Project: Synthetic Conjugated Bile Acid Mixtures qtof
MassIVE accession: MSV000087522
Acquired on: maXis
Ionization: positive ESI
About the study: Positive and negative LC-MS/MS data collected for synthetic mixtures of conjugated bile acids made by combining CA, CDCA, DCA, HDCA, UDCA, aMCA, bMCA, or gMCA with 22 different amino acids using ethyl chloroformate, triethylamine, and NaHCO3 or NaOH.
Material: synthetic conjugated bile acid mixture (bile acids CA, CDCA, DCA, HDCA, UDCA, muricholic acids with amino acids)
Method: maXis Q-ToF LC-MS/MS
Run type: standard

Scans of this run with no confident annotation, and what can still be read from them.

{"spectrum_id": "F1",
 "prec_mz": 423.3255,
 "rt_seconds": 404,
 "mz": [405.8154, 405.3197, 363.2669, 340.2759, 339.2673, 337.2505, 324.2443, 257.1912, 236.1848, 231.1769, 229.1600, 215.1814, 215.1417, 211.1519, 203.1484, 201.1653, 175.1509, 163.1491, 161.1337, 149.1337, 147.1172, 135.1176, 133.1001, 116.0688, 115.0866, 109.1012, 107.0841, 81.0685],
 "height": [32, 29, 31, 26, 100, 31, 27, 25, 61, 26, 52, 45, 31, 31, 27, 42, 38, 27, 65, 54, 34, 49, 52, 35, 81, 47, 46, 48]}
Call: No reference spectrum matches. Candidate ion formulas, none certain: C24H43N2O4+ 0.08. Mass differences fit H2O to 405.3197. Small ions: 115.0866 C5H11N2O+.

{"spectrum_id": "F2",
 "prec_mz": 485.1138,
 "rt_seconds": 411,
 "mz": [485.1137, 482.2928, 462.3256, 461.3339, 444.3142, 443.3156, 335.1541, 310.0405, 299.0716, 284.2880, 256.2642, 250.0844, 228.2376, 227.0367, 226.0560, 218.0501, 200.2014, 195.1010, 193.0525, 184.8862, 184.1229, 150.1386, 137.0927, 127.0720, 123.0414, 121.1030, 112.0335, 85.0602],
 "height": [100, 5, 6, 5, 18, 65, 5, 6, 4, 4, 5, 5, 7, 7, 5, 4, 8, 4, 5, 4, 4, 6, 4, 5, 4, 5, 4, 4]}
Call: Composition C23H21F3N2NaO3S+; not identified further. Another ion of the same compound would help confirm this.

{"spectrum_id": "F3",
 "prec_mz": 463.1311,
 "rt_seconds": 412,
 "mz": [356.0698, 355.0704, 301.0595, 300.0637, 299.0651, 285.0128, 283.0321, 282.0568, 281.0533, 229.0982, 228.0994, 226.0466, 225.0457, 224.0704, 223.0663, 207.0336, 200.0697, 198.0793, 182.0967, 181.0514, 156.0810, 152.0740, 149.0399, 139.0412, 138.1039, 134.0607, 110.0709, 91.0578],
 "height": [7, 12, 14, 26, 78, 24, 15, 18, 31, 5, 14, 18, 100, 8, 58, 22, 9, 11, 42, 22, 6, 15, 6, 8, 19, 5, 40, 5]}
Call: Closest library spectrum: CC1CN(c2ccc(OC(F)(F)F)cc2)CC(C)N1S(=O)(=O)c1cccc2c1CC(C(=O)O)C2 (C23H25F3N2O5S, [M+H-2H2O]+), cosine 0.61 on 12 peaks; too weak to name it. No formula scored well.

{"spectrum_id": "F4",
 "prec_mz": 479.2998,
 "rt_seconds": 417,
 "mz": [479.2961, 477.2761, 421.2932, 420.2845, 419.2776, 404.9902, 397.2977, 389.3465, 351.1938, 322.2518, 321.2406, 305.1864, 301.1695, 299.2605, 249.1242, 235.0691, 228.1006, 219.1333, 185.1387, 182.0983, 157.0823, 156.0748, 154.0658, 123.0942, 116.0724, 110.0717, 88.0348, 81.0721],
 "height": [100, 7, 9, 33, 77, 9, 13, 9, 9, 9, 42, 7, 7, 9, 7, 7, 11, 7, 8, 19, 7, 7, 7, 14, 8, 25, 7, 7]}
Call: Likely formula C25H44O7 ([M+Na]+, ion C25H44NaO7+). This scan alone may not settle the call.
Peak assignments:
479.2961 = C25H44NaO7+ (precursor)
419.2776 = C23H40NaO5+
301.1695 = C15H25O6+
299.2605 = C18H35O3+
81.0721 = C6H9+

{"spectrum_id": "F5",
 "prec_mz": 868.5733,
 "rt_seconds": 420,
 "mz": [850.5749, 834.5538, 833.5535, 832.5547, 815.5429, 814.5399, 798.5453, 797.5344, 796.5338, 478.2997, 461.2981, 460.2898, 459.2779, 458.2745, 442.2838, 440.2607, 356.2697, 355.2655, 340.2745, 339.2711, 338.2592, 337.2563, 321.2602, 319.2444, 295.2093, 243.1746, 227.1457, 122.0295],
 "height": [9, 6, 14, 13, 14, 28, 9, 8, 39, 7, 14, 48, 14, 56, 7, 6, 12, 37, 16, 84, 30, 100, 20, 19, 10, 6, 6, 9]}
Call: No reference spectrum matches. No formula scored well. Mass differences fit 2 H2O to 832.5547, 3 H2O to 814.5399.
